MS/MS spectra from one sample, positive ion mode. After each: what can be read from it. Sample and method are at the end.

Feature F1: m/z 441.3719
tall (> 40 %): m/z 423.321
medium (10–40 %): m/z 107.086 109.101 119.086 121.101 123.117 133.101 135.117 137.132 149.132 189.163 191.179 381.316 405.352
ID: By mass alone: 149.132 C11H17+, 137.132 C10H17+, 135.117 C10H15+, 133.101 C10H13+, 123.117 C9H15+, 119.086 C9H11+, 109.101 C8H13+, 107.086 C8H11+. Retention 7.0 min.

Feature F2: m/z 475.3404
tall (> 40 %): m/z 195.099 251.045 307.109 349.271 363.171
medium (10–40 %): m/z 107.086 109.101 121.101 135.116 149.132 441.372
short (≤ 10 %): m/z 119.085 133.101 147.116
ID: By mass alone: 149.132 C11H17+, 147.116 C11H15+, 135.116 C10H15+, 133.101 C10H13+, 119.085 C9H11+, 109.101 C8H13+, 107.086 C8H11+. Retention 7.1 min.

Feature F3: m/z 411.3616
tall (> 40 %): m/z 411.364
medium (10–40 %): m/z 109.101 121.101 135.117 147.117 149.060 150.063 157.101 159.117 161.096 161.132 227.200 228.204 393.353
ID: By mass alone: 161.132 C12H17+, 159.117 C12H15+, 157.101 C12H13+, 147.117 C11H15+, 135.117 C10H15+, 109.101 C8H13+. Retention 7.1 min.

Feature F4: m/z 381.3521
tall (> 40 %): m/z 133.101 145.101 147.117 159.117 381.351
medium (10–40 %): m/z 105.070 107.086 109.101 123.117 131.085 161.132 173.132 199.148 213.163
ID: By mass alone: 173.132 C13H17+, 161.132 C12H17+, 159.117 C12H15+, 147.117 C11H15+, 145.101 C11H13+, 133.101 C10H13+, 131.085 C10H11+, 123.117 C9H15+, 109.101 C8H13+, 107.086 C8H11+, 105.070 C8H9+. Retention 7.4 min.

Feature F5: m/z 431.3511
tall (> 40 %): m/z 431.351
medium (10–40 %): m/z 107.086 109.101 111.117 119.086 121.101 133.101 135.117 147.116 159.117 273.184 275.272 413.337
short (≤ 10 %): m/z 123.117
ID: By mass alone: 159.117 C12H15+, 147.116 C11H15+, 135.117 C10H15+, 133.101 C10H13+, 123.117 C9H15+, 119.086 C9H11+, 111.117 C8H15+, 109.101 C8H13+, 107.086 C8H11+. Retention 7.4 min.

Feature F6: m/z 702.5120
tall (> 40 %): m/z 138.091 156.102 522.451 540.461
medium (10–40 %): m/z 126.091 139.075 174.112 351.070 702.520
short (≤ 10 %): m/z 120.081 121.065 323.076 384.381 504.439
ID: By mass alone: 174.112 C8H16NO3+, 156.102 C8H14NO2+, 138.091 C8H12NO+, 126.091 C7H12NO+, 121.065 C8H9O+, 120.081 C8H10N+. Retention 7.3 min.

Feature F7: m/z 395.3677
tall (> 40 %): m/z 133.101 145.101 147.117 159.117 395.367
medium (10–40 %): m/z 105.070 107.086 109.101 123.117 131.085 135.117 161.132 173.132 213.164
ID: By mass alone: 173.132 C13H17+, 161.132 C12H17+, 159.117 C12H15+, 147.117 C11H15+, 145.101 C11H13+, 135.117 C10H15+, 133.101 C10H13+, 131.085 C10H11+, 123.117 C9H15+, 109.101 C8H13+, 107.086 C8H11+, 105.070 C8H9+. Retention 7.3 min.

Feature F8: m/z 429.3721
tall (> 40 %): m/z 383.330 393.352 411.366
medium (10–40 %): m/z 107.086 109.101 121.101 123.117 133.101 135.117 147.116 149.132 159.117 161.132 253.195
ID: By mass alone: 161.132 C12H17+, 159.117 C12H15+, 149.132 C11H17+, 147.116 C11H15+, 135.117 C10H15+, 133.101 C10H13+, 123.117 C9H15+, 109.101 C8H13+, 107.086 C8H11+. Retention 7.0 min.

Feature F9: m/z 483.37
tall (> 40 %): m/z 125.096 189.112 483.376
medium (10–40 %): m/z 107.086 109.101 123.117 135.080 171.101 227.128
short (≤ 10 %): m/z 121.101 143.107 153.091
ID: By mass alone: 171.101 C9H15O3+, 143.107 C8H15O2+, 135.080 C9H11O+, 125.096 C8H13O+, 123.117 C9H15+, 109.101 C8H13+, 107.086 C8H11+. Retention 7.1 min.

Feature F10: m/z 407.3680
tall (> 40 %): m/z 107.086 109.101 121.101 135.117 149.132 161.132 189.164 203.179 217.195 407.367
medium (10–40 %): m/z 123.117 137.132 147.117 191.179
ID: By mass alone: 161.132 C12H17+, 149.132 C11H17+, 147.117 C11H15+, 137.132 C10H17+, 135.117 C10H15+, 123.117 C9H15+, 109.101 C8H13+, 107.086 C8H11+. Retention 7.4 min.

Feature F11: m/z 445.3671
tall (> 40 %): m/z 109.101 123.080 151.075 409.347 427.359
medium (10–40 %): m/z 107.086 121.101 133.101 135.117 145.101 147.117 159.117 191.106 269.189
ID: By mass alone: 159.117 C12H15+, 147.117 C11H15+, 145.101 C11H13+, 135.117 C10H15+, 133.101 C10H13+, 123.080 C8H11O+, 109.101 C8H13+, 107.086 C8H11+. Retention 7.0 min.

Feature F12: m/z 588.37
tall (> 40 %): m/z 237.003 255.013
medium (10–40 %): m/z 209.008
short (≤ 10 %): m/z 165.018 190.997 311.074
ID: Not annotated. Retention 7.2 min.

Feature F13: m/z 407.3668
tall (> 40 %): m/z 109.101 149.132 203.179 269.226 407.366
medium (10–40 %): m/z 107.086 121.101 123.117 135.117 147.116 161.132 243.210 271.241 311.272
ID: By mass alone: 161.132 C12H17+, 149.132 C11H17+, 147.116 C11H15+, 135.117 C10H15+, 123.117 C9H15+, 109.101 C8H13+, 107.086 C8H11+. Retention 7.5 min.

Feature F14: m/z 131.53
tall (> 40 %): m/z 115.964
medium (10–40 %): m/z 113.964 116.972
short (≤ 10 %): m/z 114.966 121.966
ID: Reads as inorganic or metal-containing ion. Retention 7.2 min.

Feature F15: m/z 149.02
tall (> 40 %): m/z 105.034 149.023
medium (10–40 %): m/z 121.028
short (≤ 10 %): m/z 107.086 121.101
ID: Unassigned. Retention 7.4 min.

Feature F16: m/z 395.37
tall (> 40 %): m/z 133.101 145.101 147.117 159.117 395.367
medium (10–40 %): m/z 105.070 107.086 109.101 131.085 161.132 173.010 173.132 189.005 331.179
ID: By mass alone: 173.132 C13H17+, 161.132 C12H17+, 159.117 C12H15+, 147.117 C11H15+, 145.101 C11H13+, 133.101 C10H13+, 131.085 C10H11+, 109.101 C8H13+, 107.086 C8H11+, 105.070 C8H9+. Retention 7.0 min.

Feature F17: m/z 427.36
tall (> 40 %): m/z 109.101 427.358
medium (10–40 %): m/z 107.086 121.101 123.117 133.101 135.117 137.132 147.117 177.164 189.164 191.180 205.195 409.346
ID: By mass alone: 147.117 C11H15+, 137.132 C10H17+, 135.117 C10H15+, 133.101 C10H13+, 123.117 C9H15+, 109.101 C8H13+, 107.086 C8H11+. Retention 7.2 min.

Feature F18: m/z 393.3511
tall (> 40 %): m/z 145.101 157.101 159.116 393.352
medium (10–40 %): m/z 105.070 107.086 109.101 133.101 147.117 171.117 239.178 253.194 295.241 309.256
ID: By mass alone: 171.117 C13H15+, 159.116 C12H15+, 157.101 C12H13+, 147.117 C11H15+, 145.101 C11H13+, 133.101 C10H13+, 109.101 C8H13+, 107.086 C8H11+, 105.070 C8H9+. Retention 7.5 min.

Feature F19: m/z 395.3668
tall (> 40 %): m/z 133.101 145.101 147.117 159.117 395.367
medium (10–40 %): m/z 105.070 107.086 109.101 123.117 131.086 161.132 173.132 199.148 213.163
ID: By mass alone: 173.132 C13H17+, 161.132 C12H17+, 159.117 C12H15+, 147.117 C11H15+, 145.101 C11H13+, 133.101 C10H13+, 131.086 C10H11+, 123.117 C9H15+, 109.101 C8H13+, 107.086 C8H11+, 105.070 C8H9+. Retention 7.4 min.

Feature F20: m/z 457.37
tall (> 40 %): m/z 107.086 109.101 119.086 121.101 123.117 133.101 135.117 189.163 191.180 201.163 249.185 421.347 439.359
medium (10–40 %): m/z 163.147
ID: By mass alone: 135.117 C10H15+, 133.101 C10H13+, 123.117 C9H15+, 119.086 C9H11+, 109.101 C8H13+, 107.086 C8H11+. Retention 7.1 min.

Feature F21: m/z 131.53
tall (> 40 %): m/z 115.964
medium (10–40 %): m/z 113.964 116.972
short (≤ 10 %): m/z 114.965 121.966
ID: Reads as inorganic or metal-containing ion. Retention 7.3 min.

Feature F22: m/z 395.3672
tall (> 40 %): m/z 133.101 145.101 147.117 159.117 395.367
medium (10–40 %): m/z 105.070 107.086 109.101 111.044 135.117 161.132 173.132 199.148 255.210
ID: By mass alone: 173.132 C13H17+, 161.132 C12H17+, 159.117 C12H15+, 147.117 C11H15+, 145.101 C11H13+, 135.117 C10H15+, 133.101 C10H13+, 111.044 C6H7O2+, 109.101 C8H13+, 107.086 C8H11+, 105.070 C8H9+. Retention 7.3 min.

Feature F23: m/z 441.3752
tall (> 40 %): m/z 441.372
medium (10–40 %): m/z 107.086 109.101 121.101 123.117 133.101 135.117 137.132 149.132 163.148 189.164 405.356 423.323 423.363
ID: By mass alone: 163.148 C12H19+, 149.132 C11H17+, 137.132 C10H17+, 135.117 C10H15+, 133.101 C10H13+, 123.117 C9H15+, 109.101 C8H13+, 107.086 C8H11+. Retention 6.9 min.

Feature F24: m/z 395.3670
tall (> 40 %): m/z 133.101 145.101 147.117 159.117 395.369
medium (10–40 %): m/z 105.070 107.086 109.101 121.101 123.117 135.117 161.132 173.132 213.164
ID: By mass alone: 173.132 C13H17+, 161.132 C12H17+, 159.117 C12H15+, 147.117 C11H15+, 145.101 C11H13+, 135.117 C10H15+, 133.101 C10H13+, 123.117 C9H15+, 109.101 C8H13+, 107.086 C8H11+, 105.070 C8H9+. Retention 7.1 min.

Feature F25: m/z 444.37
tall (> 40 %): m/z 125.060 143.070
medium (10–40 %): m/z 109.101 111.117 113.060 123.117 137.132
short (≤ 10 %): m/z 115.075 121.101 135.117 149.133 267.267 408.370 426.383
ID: By mass alone: 149.133 C11H17+, 143.070 C7H11O3+, 137.132 C10H17+, 125.060 C7H9O2+, 123.117 C9H15+, 115.075 C6H11O2+, 113.060 C6H9O2+, 111.117 C8H15+, 109.101 C8H13+. Retention 7.4 min.

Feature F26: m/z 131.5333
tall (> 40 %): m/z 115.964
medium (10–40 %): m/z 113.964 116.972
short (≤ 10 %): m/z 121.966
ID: Reads as inorganic or metal-containing ion. Retention 7.1 min.

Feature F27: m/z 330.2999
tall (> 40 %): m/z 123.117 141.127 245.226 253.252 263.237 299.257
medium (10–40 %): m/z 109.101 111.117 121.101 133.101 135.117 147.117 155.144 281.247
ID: By mass alone: 141.127 C9H17O+, 123.117 C9H15+, 111.117 C8H15+, 109.101 C8H13+. Retention 6.8 min.

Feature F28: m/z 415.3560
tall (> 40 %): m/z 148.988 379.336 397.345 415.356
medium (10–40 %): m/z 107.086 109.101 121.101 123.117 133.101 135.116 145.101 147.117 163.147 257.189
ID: By mass alone: 147.117 C11H15+, 145.101 C11H13+, 135.116 C10H15+, 133.101 C10H13+, 123.117 C9H15+, 109.101 C8H13+, 107.086 C8H11+. Retention 7.4 min.

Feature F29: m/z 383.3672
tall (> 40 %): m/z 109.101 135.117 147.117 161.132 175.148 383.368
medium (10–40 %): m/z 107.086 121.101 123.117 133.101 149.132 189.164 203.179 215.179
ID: By mass alone: 161.132 C12H17+, 149.132 C11H17+, 147.117 C11H15+, 135.117 C10H15+, 133.101 C10H13+, 123.117 C9H15+, 109.101 C8H13+, 107.086 C8H11+. Retention 7.3 min.

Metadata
The study covers: Homo sapiens, Felis catus
Mass spectrometer: qExactive
Extract: 70% methanol swab extract
Method: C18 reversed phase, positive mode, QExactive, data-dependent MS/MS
Study: Fermentation Festival Samples GNPS
Accession: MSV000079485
